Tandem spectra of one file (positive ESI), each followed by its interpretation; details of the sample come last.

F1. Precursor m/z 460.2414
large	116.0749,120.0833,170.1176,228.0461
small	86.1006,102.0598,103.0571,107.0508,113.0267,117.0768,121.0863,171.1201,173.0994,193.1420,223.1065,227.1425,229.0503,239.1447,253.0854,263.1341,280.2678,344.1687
Ion formula probably C24H34N3O6+. Some main peaks are unassigned, so the spectrum may be mixed. Eluted at 4.5 min.

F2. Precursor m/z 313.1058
large	211.0750 [C14H11O2+ loss of C4H6O3],253.0848 [C16H13O3+ loss of C2H4O2]
small	79.0635,81.0742,82.0810,93.0777,105.0361,119.0901,123.0846,128.0703,131.0087,136.0446,156.0211,156.0729,178.0576,183.0488,183.0865,198.1136,206.1193,212.0787,212.1349,278.0360
Likely formula C18H16O5 ([M+H]+, ion C18H17O5+). Confidence 0.76. Eluted at 4.5 min.

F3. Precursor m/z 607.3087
large	180.1033 [C10H14NO2+],303.1687
small	86.1024,120.0865,124.0791,164.0762,181.1037,182.0817 [C9H12NO3+],185.1266,257.1718,263.1316,287.1447,304.1727,313.1772,317.1239,321.2084,343.1474,347.1598,482.2220 [C30H30N2O4+•],483.2470 [C27H35N2O6+ loss of C6H8N2O],563.2484,605.3997
Likely formula C33H42N4O7 ([M+H]+, ion C33H43N4O7+). Confidence 0.85. Eluted at 4.7 min.

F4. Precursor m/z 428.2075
large	118.0889,165.0916 [C10H13O2+]
small	105.0732 [C5H13S+],107.0880,109.1024 [C8H13+],119.0876,121.1070,133.1041 [C7H17S+],137.0610 [C8H9O2+],137.0967 [C9H13O+],145.1034,147.1186,151.0759 [C9H11O2+],159.1238,175.1490 [C13H19+],183.1186,185.1204,195.1184 [C15H15+],211.1519 [C13H23S+],254.1993,255.2076,285.1804
Ion formula probably C21H34NO6S+. Confidence 0.77. Eluted at 4.7 min.

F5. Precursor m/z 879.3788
large	177.0555 [C10H9O3+],439.1847,615.2318,616.2368
small	145.0291 [C9H5O2+],161.0631,178.0602,265.1571,323.0935,333.1968 [C22H25N2O+],395.2839 [C24H35N4O+],411.1938,412.1971 [C20H30NO8+],413.2968,417.1807,439.1421,440.1786,587.2371,588.2440 [C30H38NO11+],617.2347,703.3320,879.3781 [C48H55N4O12+ precursor]
Likely formula C48H54N4O12 ([M+H]+, ion C48H55N4O12+). Confidence 0.70. Eluted at 4.6 min.

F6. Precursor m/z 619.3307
large	116.0737,206.1198,229.1507,250.1048 [C8H16N3O6+],251.1096,363.1851 [C23H25NO3+•],391.1779 [C21H27O7+],393.9706,455.9835,466.2446 [C24H36NO8+ loss of C7H11N3O],477.9893,540.0026,541.0051
small	86.0998,277.1876 [C11H25N4O4+],283.1258 [C8H19N4O7+],289.9373,327.1493,373.1676 [C21H25O6+],466.2186 [C22H32N3O8+ loss of C9H15NO],472.2710 [C27H38NO6+ loss of C4H9N3O3],558.0015
Ion formula probably C31H47N4O9+. A better scan would help confirm this. Confidence 0.70. Eluted at 4.4 min.

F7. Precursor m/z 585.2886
large	182.0846 [C12H10N2+•],295.1637,296.1675,323.1598 [C16H23N2O5+]
small	116.0743,120.0850,121.1017 [C9H13+],154.0855 [C8H12NO2+],184.0699,184.0974 [C9H14NO3+],209.0899,210.0727 [C5H12N3O6+],215.1429 [C15H19O+],231.1088 [C8H15N4O4+],233.1662 [C14H21N2O+],263.1387 [C14H19N2O3+],267.1695 [C14H23N2O3+],295.0879,305.1494 [C16H21N2O4+],324.1673 [C13H26NO8+],325.1681,442.2307
Ion formula probably C30H41N4O8+. Confidence 0.53. Eluted at 4.6 min.

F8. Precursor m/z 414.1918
large	151.0778 [C6H15O2S+]
small	105.0726 [C5H13S+],107.0903,109.1062,111.1239,121.1017 [C9H13+],126.0234,145.1039 [C8H17S+],152.0816,173.1360,175.1218,177.0892,189.0949 [C9H17O2S+],191.1053,202.1147,205.1192,208.0639 [C7H14NO4S+],209.1001,215.1068 [C14H15O2+ loss of C6H17NO4S],224.1627,264.1239 [C14H18NO4+ loss of C6H14O2S],271.1739 [C15H27O2S+ loss of C5H5NO4]
Ion formula probably C20H32NO6S+. Confidence 0.55. Eluted at 4.5 min.

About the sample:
Species: Mus musculus
MS platform: maXis 4G
Preparation in this study: Samples extracted with methanol-water (7:3) with sulfadimethoxine internal standard; reverse phase C18 LC-MS on a maXis qTOF, positive electrospray.
Treatment: taurocholic acid gavage
Material: feces
Extract: methanol-water (7:3)
Dataset: Bile acids gavage experiment
Keywords: bile acids, mice
